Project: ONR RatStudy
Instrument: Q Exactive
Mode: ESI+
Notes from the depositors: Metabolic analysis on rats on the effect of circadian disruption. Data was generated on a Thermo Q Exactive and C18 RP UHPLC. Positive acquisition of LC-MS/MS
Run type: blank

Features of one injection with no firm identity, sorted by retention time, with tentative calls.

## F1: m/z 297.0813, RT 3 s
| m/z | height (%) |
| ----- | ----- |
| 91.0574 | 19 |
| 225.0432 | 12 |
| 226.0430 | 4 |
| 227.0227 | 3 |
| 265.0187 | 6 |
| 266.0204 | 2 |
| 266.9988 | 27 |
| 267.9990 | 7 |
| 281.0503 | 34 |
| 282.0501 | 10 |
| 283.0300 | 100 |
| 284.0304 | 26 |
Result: Reads as iron adduct ion (FeC10H25O4S+). Estimated probability 0.68.

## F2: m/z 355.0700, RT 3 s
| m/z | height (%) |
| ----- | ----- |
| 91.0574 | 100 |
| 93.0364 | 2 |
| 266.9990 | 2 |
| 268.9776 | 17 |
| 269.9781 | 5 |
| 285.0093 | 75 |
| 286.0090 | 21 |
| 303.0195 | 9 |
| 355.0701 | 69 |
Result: Likely siloxane background ion. Estimated probability 0.95.

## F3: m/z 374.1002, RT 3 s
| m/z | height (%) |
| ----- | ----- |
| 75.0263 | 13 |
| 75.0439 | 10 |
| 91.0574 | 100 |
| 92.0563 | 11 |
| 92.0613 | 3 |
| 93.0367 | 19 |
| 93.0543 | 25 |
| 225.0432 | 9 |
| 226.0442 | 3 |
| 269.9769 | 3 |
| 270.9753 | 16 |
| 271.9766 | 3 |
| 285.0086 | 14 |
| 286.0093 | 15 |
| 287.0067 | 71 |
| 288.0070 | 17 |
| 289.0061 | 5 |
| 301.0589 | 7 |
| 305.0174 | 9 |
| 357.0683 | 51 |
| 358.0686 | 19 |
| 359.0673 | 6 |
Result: Unknown.

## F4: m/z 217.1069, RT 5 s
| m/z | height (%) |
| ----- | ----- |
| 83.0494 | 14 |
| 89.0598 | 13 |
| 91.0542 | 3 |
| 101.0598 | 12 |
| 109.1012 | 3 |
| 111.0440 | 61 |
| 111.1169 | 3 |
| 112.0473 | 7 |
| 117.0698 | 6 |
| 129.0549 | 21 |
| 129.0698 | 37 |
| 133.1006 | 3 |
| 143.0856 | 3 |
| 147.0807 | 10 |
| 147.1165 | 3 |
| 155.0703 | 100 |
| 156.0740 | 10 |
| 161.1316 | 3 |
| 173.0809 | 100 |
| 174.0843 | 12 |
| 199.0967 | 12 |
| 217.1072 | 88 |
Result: Tentatively Lactone G (AA-DEG), O=C1CCCCC(=O)OCCOCCO1 or a related isomer (C10H16O5, [M+H]+). Estimated probability 0.61.
Candidates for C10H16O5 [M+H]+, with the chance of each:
Lactone G (AA-DEG), O=C1CCCCC(=O)OCCOCCO1: 31%
not listed: 69%
Fragment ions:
83.0494 C5H7O+
89.0598 C4H9O2+
101.0598 C5H9O2+
111.0440 C6H7O2+
117.0698 C9H9+
129.0549 C6H9O3+ loss of C4H8O2
155.0703 C8H11O3+ loss of C2H6O2
173.0809 C8H13O4+ loss of C2H4O
199.0967 C10H15O4+ loss of H2O
217.1072 C10H17O5+ (precursor)

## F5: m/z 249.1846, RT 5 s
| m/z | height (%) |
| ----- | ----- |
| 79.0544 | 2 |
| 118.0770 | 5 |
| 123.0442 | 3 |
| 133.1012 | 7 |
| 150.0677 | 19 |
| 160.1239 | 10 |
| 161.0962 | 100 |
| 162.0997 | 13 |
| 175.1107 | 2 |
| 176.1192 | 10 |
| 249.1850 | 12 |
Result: Ion C16H25O2+, likely [M+H]+ of C16H24O2; structure open. Estimated probability 0.86.
Fragment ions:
133.1012 C10H13+
150.0677 C9H10O2+•
160.1239 C12H16+•
161.0962 C11H13O+ loss of C5H12O
249.1850 C16H25O2+ (precursor)

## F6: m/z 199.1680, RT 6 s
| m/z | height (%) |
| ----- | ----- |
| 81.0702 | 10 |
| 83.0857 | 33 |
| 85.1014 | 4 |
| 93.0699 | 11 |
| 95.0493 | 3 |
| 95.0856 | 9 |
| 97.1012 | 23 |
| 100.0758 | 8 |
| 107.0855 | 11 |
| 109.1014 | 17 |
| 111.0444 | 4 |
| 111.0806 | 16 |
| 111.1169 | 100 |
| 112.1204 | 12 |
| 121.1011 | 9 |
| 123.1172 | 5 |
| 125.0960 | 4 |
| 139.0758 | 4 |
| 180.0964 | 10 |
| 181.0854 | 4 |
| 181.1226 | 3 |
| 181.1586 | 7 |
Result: Tentative composition C12H23O2+. The call may need more than this one scan. Estimated probability 0.69.
Fragment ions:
81.0702 C6H9+
83.0857 C6H11+
85.1014 C6H13+
93.0699 C7H9+
95.0856 C7H11+
97.1012 C7H13+
107.0855 C8H11+ loss of C4H12O2
109.1014 C8H13+ loss of C4H10O2
111.0806 C7H11O+ loss of C5H12O
111.1169 C8H15+ loss of C4H8O2
121.1011 C9H13+ loss of C3H10O2
123.1172 C9H15+ loss of C3H8O2
181.1586 C12H21O+ loss of H2O

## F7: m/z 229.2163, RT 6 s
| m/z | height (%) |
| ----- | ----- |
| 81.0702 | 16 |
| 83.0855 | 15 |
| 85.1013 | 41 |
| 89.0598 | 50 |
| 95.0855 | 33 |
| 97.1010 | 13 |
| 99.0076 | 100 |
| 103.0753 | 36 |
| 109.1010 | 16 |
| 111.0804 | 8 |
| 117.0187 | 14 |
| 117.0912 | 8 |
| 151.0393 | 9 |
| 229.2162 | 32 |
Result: Ion formula C14H29O2+; adduct and structure open. Class: Fatty Acyls. Estimated probability 1.00.
Fragment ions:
81.0702 C6H9+
83.0855 C6H11+
85.1013 C6H13+
95.0855 C7H11+
97.1010 C7H13+
103.0753 C5H11O2+
109.1010 C8H13+
111.0804 C7H11O+
117.0912 C6H13O2+
229.2162 C14H29O2+ (precursor)

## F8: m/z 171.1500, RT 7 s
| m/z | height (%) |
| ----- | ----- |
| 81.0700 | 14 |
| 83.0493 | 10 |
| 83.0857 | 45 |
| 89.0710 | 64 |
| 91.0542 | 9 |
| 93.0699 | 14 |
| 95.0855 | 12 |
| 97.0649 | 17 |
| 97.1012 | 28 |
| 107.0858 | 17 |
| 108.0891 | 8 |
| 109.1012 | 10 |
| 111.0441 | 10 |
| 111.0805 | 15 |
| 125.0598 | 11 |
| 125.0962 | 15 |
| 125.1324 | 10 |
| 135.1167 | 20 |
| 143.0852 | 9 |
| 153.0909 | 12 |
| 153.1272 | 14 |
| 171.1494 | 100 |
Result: Ion C9H19N2O+, likely [M+H]+ of C9H18N2O; structure open. A better scan would help confirm this. Estimated probability 0.83.
Fragment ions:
81.0700 C6H9+ loss of C3H10N2O
83.0493 C5H7O+ loss of C4H12N2
83.0857 C6H11+ loss of C3H8N2O
89.0710 C3H9N2O+ loss of C6H10
91.0542 C7H7+ loss of C2H12N2O
93.0699 C7H9+ loss of C2H10N2O
95.0855 C7H11+ loss of C2H8N2O
97.0649 C6H9O+ loss of C3H10N2
97.1012 C7H13+ loss of C2H6N2O
107.0858 C8H11+ loss of CH8N2O
109.1012 C8H13+ loss of CH6N2O
111.0805 C7H11O+ loss of C2H8N2
125.0962 C8H13O+ loss of CH6N2
171.1494 C9H19N2O+ (precursor)

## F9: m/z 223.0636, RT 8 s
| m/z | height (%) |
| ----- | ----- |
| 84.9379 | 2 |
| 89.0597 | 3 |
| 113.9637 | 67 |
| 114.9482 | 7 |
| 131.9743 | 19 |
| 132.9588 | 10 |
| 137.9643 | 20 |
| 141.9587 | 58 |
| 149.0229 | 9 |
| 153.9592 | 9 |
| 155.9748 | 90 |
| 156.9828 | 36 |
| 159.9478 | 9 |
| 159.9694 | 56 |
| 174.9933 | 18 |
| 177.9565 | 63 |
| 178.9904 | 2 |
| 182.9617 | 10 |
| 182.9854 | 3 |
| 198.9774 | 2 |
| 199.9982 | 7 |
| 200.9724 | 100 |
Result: Likely inorganic or metal-containing ion. Estimated probability 0.80.

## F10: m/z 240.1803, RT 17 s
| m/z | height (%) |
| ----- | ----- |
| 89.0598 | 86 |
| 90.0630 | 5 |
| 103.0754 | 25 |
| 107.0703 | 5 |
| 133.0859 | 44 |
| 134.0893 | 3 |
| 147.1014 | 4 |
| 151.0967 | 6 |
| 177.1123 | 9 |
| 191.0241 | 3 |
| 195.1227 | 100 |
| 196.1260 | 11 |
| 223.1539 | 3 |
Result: Likely 3,6,9,12-Tetraoxatetradecan-1-ol, CCOCCOCCOCCOCCO (C10H22O5, [M+NH4]+). Class: Organooxygen compounds. Estimated probability 0.72.
Candidates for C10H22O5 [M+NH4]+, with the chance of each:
3,6,9,12-Tetraoxatetradecan-1-ol, CCOCCOCCOCCOCCO: 72%
not listed: 28%
Fragment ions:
89.0598 C4H9O2+
103.0754 C5H11O2+
107.0703 C4H11O3+
151.0967 C6H15O4+ loss of C4H11NO
177.1123 C8H17O4+ loss of C2H9NO
195.1227 C8H19O5+ loss of C2H7N

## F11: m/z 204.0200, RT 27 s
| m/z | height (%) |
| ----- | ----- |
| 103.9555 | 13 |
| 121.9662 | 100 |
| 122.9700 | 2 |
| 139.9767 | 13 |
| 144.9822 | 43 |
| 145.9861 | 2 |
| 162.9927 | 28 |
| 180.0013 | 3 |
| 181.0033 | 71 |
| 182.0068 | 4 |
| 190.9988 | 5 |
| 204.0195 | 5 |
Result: Likely metal adduct ion. Estimated probability 0.71.

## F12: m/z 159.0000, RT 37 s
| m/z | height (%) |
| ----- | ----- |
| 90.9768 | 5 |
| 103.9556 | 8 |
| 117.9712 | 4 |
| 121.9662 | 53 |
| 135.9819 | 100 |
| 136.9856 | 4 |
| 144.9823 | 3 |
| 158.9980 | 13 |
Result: Likely inorganic or metal-containing ion. Estimated probability 0.80.

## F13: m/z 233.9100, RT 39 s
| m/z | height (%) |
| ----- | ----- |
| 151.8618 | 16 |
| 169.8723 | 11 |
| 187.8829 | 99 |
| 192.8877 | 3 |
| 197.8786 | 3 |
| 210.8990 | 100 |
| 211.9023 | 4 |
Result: Likely inorganic or metal-containing ion. Estimated probability 0.80.

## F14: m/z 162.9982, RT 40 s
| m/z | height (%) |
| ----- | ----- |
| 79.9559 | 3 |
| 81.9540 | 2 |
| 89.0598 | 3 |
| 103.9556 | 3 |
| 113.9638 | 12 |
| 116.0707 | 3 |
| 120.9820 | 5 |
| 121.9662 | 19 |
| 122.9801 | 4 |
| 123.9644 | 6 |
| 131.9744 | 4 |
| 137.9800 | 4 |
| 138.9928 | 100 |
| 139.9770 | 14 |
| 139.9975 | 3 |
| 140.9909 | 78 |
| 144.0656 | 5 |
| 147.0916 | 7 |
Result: Likely inorganic or metal-containing ion. A better scan would help confirm this. Estimated probability 0.73.

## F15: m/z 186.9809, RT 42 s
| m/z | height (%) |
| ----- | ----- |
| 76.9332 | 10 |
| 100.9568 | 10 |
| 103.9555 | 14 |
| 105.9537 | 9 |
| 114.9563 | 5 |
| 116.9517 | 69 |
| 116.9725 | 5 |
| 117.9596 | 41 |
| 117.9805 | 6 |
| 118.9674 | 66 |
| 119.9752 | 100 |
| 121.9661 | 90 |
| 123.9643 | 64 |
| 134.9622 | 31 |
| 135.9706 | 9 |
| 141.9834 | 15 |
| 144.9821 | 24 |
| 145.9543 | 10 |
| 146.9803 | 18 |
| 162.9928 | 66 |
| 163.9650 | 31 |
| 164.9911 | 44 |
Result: Likely inorganic or metal-containing ion. Estimated probability 0.80.
